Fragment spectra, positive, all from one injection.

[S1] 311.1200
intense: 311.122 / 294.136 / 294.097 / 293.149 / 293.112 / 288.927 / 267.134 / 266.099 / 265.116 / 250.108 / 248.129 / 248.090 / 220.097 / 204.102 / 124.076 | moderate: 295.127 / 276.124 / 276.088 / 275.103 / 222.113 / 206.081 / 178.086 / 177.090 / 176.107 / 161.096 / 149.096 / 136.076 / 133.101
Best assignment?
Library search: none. Formula: undetermined. Losses from the precursor: CH3NO to 266.099, CH2O2 to 265.116. Fragments with one fitting formula: 133.101 C10H13+. It comes off at 42 s.

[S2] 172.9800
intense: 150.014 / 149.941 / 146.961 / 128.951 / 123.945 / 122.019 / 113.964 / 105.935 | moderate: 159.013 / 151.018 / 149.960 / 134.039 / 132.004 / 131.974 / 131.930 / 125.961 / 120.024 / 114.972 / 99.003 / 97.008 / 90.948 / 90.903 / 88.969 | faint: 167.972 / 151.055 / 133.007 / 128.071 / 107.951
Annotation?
Likely inorganic or metal-containing ion. It comes off at 45 s.

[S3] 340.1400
intense: 340.141 [C16H22NO7+ (precursor)] / 323.123 / 305.109 / 295.128 / 278.102 [C14H16NO5+ loss of C2H6O2] / 259.097 [C15H15O4+ loss of CH7NO3] | moderate: 324.108 [C15H18NO7+ loss of CH4] / 323.158 / 322.132 / 322.094 / 306.095 [C15H16NO6+ loss of CH6O] / 295.081 [C14H15O7+ loss of C2H7N] / 294.097 [C14H16NO6+ loss of C2H6O] / 277.113 / 234.113 [C13H16NO3+] / 232.096 [C13H14NO3+] / 231.102 [C14H15O3+] / 231.064 [C13H11O4+] / 205.086 [C12H13O3+] / 203.071 [C12H11O3+] / 191.070 [C11H11O3+] / 189.091 [C12H13O2+] / 175.075 [C11H11O2+] / 173.097 [C12H13O+] / 154.086 [C8H12NO2+] / 145.101 [C11H13+] / 124.076 / 119.086 [C9H11+]
What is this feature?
Ion formula C16H22NO7+; adduct and structure open. It comes off at 134 s.

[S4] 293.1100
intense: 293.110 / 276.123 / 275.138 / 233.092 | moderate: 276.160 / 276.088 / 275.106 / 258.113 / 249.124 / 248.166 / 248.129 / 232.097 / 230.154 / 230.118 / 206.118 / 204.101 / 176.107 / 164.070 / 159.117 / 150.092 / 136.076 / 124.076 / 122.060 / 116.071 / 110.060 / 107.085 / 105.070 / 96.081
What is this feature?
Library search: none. Formula: undetermined. Fragments with one fitting formula: 150.092 C9H12NO+, 136.076 C8H10NO+, 116.071 C5H10NO2+, 107.085 C8H11+, 105.070 C8H9+, 96.081 C6H10N+. It comes off at 168 s.

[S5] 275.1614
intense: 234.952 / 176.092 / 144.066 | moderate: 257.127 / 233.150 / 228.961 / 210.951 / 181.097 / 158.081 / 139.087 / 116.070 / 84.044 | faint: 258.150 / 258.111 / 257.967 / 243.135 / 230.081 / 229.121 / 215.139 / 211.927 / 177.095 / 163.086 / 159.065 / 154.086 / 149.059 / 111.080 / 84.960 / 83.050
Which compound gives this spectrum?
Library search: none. Formula: undetermined. Fragments with one fitting formula: 144.066 C6H10NO3+, 116.070 C5H10NO2+, 84.044 C4H6NO+. It comes off at 178 s.

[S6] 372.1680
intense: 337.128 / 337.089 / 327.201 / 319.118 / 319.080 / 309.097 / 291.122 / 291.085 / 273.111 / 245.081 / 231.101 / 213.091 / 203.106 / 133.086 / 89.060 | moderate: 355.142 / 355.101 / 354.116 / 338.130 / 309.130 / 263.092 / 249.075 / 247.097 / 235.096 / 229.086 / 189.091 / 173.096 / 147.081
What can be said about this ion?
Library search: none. Formula: undetermined. Losses from the precursor: NH3 to 355.142. Fragments with one fitting formula: 89.060 C4H9O2+. It comes off at 184 s.

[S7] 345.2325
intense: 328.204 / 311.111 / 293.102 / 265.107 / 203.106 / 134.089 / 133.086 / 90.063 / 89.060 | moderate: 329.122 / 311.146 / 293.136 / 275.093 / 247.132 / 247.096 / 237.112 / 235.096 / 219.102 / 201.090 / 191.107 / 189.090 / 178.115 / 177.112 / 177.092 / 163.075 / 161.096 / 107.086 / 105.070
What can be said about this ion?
Tentative composition C14H34NO8+. The selected precursor is its M+1 isotope peak. It comes off at 199 s.

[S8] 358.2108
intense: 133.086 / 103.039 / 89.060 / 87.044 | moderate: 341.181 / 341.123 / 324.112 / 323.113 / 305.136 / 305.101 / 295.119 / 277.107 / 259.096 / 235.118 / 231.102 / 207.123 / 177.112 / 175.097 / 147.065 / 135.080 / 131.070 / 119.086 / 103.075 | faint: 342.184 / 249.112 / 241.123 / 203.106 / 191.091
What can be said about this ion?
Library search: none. Formula: undetermined. Fragments with one fitting formula: 119.086 C9H11+, 103.039 C4H7O3+, 89.060 C4H9O2+, 87.044 C4H7O2+. It comes off at 204 s.

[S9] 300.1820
intense: 300.180 [C15H26NO5+ (precursor)] / 269.156 / 268.154 [C14H22NO4+ loss of CH4O] | moderate: 286.033 / 268.024 / 208.133 [C12H18NO2+ loss of C3H8O3] / 190.122 [C12H16NO+] / 116.107 [C6H14NO+] / 87.044 [C4H7O2+] / 86.096 [C5H12N+] | faint: 282.171 / 265.105 / 237.111 [C13H17O4+ loss of C2H9NO] / 219.102 [C13H15O3+ loss of C2H11NO2] / 218.118 / 205.085 / 191.107 / 180.139 / 151.039 / 136.039 / 109.065 [C7H9O+] / 95.049
What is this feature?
Tentative composition C15H26NO5+. A better scan would help confirm this. It comes off at 221 s.

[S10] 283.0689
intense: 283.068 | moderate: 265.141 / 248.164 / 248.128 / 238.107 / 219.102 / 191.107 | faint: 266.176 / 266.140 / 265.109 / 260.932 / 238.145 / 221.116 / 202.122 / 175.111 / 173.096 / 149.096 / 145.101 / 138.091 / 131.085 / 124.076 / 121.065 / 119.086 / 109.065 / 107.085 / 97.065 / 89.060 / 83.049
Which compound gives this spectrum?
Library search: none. Formula: undetermined. Fragments with one fitting formula: 131.085 C10H11+, 119.086 C9H11+, 89.060 C4H9O2+. It comes off at 230 s.

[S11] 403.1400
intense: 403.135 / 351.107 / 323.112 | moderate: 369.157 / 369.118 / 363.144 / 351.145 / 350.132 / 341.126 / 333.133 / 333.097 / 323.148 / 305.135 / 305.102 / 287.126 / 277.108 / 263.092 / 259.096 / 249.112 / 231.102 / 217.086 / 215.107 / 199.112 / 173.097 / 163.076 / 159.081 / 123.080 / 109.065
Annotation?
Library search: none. Formula: undetermined. It comes off at 236 s.

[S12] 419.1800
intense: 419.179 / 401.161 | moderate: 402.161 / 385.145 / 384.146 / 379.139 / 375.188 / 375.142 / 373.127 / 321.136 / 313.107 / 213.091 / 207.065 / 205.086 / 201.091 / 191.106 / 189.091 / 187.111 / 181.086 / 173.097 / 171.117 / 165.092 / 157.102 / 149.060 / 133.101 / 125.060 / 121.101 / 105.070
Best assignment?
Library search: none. Formula: undetermined. Fragments with one fitting formula: 171.117 C13H15+, 157.102 C12H13+, 133.101 C10H13+, 121.101 C9H13+, 105.070 C8H9+. It comes off at 254 s.

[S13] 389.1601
intense: 389.160 [C21H25O7+ (precursor)] | moderate: 372.149 / 371.151 [C21H23O6+ loss of H2O] / 355.139 / 337.127 [C17H21O7+ loss of C4H4] / 309.133 [C16H21O6+ loss of C5H4O] / 291.125 / 268.153 / 203.106 [C13H15O2+] / 157.102 [C12H13+] / 135.080 [C9H11O+] / 109.065 [C7H9O+] / 107.085 [C8H11+] | faint: 355.100 / 349.126 [C18H21O7+ loss of C3H4] / 245.118 [C15H17O3+] / 219.103 [C13H15O3+] / 215.108 [C14H15O2+] / 205.085 [C12H13O3+] / 185.096 [C13H13O+] / 177.092 [C11H13O2+] / 175.075 [C11H11O2+] / 165.091 [C10H13O2+] / 159.080 [C11H11O+] / 119.086 [C9H11+] / 105.070 [C8H9+] / 95.086 [C7H11+] / 95.049 [C6H7O+]
Best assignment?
Tentative composition C21H25O7+. It comes off at 264 s.

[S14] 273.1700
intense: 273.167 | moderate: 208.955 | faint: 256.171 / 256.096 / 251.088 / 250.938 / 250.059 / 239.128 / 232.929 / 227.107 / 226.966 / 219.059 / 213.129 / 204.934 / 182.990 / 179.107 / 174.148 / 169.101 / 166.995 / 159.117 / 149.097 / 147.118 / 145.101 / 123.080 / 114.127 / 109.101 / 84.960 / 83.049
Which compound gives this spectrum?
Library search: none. Formula: undetermined. Fragments with one fitting formula: 114.127 C7H16N+, 109.101 C8H13+. It comes off at 265 s.

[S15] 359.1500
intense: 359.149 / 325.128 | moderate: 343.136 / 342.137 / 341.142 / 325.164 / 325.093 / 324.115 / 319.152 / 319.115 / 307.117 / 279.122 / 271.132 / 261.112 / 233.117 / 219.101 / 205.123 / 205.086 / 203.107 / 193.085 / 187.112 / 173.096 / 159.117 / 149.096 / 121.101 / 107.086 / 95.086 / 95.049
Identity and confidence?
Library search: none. Formula: undetermined. Losses from the precursor: H2O to 341.142, H2S to 325.164. Fragments with one fitting formula: 159.117 C12H15+, 121.101 C9H13+, 107.086 C8H11+, 95.086 C7H11+. It comes off at 270 s.

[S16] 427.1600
intense: 411.171 / 393.158 / 393.116 [C19H21O9+ loss of CH6O] / 387.143 / 375.144 / 365.160 [C19H25O7+ loss of CH2O3] / 365.122 [C18H21O8+ loss of C2H6O2] / 357.134 / 347.149 [C19H23O6+ loss of CH4O4] / 347.112 [C18H19O7+ loss of C2H8O3] / 329.138 [C19H21O5+ loss of CH6O5] / 319.117 [C17H19O6+] / 311.127 [C19H19O4+] / 301.143 [C18H21O4+] / 283.132 [C18H19O3+] / 271.133 [C17H19O3+] / 255.137 [C17H19O2+] / 229.123 [C15H17O2+] / 227.107 [C15H15O2+] / 203.106 [C13H15O2+] / 87.044 [C4H7O2+] | moderate: 375.106 [C19H19O8+ loss of CH8O2] / 333.133 [C18H21O6+ loss of C2H6O4] / 317.139 [C18H21O5+] / 301.107 [C17H17O5+] / 259.133 [C16H19O3+] / 189.093 / 185.096 [C13H13O+]
Identity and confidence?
Likely formula C20H26O10 ([M+H]+, ion C20H27O10+). It comes off at 287 s.

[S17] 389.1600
intense: 389.159 [C21H25O7+ (precursor)] | moderate: 372.146 / 371.151 [C21H23O6+ loss of H2O] / 371.109 / 349.126 [C18H21O7+ loss of C3H4] / 337.129 [C17H21O7+ loss of C4H4] / 173.096 [C12H13O+] / 159.116 [C12H15+] / 145.101 [C11H13+] / 133.101 [C10H13+] | faint: 372.106 / 355.138 / 349.164 / 344.152 / 343.158 / 327.146 / 325.144 [C20H21O4+ loss of CH2O2 + H2O] / 309.135 [C16H21O6+ loss of C5H4O] / 269.116 [C17H17O3+] / 227.108 [C15H15O2+] / 219.102 [C13H15O3+] / 199.112 [C14H15O+] / 185.096 [C13H13O+] / 169.101 [C13H13+] / 157.101 [C12H13+] / 109.065 [C7H9O+] / 97.065 [C6H9O+] / 87.044 [C4H7O2+]
Best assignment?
Tentative composition C21H25O7+. It comes off at 289 s.

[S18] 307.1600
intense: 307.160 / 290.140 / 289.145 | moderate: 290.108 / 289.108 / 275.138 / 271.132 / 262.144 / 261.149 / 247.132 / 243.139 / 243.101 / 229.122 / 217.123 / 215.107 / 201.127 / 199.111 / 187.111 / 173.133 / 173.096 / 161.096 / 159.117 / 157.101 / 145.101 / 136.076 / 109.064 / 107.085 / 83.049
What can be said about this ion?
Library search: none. Formula: undetermined. Fragments with one fitting formula: 107.085 C8H11+. It comes off at 298 s.

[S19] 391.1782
intense: 149.023 [C8H5O3+] | moderate: 391.174 [C21H27O7+ (precursor)] / 167.034 [C8H7O4+] / 150.027 | faint: 374.162 / 373.166 [C21H25O6+ loss of H2O] / 373.125 / 346.167 / 327.159 / 171.117
What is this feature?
Tentative composition C21H27O7+. It comes off at 307 s.

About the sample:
Source given for the study: environmental samples
Instrument: Q Exactive
Preparation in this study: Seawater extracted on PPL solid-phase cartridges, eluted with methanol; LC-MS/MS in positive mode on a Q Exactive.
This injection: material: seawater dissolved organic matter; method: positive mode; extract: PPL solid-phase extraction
Title: Marine DOM Hawaii K-Bay Survey
